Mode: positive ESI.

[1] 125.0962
mz[55.0548] = 20 [C4H7+]
mz[59.9610] = 6
mz[69.0340] = 13 [C4H5O+]
mz[79.0547] = 19 [C6H7+]
mz[83.0494] = 20 [C5H7O+]
mz[83.0859] = 9 [C6H11+]
mz[91.0542] = 7 [C7H7+]
mz[97.0283] = 6
mz[105.0698] = 12
mz[107.0857] = 46 [C8H11+]
mz[125.0963] = 100 [C8H13O+ (precursor)]
Result: C8H13O+; most likely C8H12O as [M+H]+. No structure assigned. RT = 210 s

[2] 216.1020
mz[69.0341] = 57 [C4H5O+]
mz[91.0548] = 39 [C7H7+]
mz[103.0544] = 29 [C8H7+]
mz[117.0700] = 7 [C9H9+]
mz[118.0653] = 36 [C8H8N+]
mz[120.0811] = 78 [C8H10N+]
mz[143.0847] = 6
mz[145.1016] = 8 [C11H13+]
mz[146.0601] = 42 [C9H8NO+]
mz[146.0973] = 7 [C10H12N+]
mz[170.0964] = 28 [C12H12N+]
mz[188.1073] = 19 [C12H14NO+]
mz[198.0910] = 22 [C13H12NO+]
mz[216.1019] = 100 [C13H14NO2+ (precursor)]
Result: C13H14NO2+; most likely C13H13NO2 as [M+H]+. No structure assigned. RT = 163 s

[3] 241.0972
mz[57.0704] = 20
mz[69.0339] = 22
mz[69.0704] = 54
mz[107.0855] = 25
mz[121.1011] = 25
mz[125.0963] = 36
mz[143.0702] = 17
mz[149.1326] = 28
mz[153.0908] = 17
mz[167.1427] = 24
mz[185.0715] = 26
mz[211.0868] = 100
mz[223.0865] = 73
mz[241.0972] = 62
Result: C14H13N2O2+; most likely C14H12N2O2 as [M+H]+. No structure assigned. RT = 209 s

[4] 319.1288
mz[69.0341] = 5 [C4H5O+]
mz[91.0546] = 8 [C7H7+]
mz[103.0549] = 3
mz[107.9230] = 3
mz[120.0810] = 10 [C8H10N+]
mz[131.0491] = 3
mz[146.0599] = 7 [C9H8NO+]
mz[154.0869] = 4
mz[173.0589] = 2
mz[188.1074] = 5 [C12H14NO+]
mz[198.0912] = 7 [C13H12NO+]
mz[216.1020] = 100 [C13H14NO2+]
mz[244.0963] = 23 [C14H14NO3+]
mz[273.1227] = 4
Result: C16H19N2O5+; most likely C16H18N2O5 as [M+H]+. No structure assigned. RT = 183 s

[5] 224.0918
mz[107.0855] = 10 [C8H11+]
mz[116.9659] = 13
mz[132.0804] = 13 [C9H10N+]
mz[134.0967] = 5 [C9H12N+]
mz[139.9820] = 11
mz[155.9750] = 7
mz[156.9971] = 25
mz[160.0755] = 23 [C10H10NO+]
mz[178.0862] = 33 [C10H12NO2+]
mz[196.0967] = 100 [C10H14NO3+]
mz[197.0282] = 13
mz[199.0439] = 9
mz[206.0816] = 8 [C11H12NO3+]
mz[224.0914] = 79 [C11H14NO4+ (precursor)]
Result: C11H14NO4+; most likely C11H13NO4 as [M+H]+. No structure assigned. RT = 90 s

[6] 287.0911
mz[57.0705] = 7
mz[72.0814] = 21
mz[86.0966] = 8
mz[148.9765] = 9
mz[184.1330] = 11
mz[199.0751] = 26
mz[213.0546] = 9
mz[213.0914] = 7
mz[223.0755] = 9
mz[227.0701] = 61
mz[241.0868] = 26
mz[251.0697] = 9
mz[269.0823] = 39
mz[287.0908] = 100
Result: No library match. Formula: undetermined. Losses from the precursor: 2 H2O to 251.0697, CH2O2 to 241.0868, C2H4O2 to 227.0701, CH2O2 + H2O to 223.0755. By mass alone: 86.0966 C5H12N+. RT = 158 s

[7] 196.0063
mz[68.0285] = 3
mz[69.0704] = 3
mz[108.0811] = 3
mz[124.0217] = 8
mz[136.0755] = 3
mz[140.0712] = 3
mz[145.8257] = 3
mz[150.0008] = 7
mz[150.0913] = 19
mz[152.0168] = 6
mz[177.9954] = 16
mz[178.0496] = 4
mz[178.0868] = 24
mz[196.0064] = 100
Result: Ion formula probably C8H6NO3S+. This spectrum alone may not be enough to confirm it. RT = 134 s

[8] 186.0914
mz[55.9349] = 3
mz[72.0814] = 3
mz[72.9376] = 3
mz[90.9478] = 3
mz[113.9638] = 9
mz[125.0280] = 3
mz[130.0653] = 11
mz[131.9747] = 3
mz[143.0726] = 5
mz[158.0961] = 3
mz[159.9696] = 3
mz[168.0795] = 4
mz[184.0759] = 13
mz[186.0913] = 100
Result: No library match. Formula: undetermined. Losses from the precursor: CO to 158.0961. By mass alone: 130.0653 C9H8N+, 72.0814 C4H10N+. RT = 190 s

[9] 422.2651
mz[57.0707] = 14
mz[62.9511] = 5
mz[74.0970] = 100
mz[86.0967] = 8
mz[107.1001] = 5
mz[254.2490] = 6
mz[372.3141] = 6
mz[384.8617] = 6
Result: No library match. Candidate ion formulas, none certain: C22H36N3O5+, score 0.41. By mass alone: 86.0967 C5H12N+, 74.0970 C4H12N+. RT = 237 s

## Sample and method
The study covers: Botrytis cinerea, Bacillus subtilis
Acquired on: Q Exactive HF
Study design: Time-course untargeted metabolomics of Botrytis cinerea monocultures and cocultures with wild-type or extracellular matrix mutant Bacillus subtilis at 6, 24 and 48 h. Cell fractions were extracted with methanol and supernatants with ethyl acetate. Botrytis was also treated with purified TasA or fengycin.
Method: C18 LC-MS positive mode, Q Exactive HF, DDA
Study: Botrytis-Bacillus - Interaction
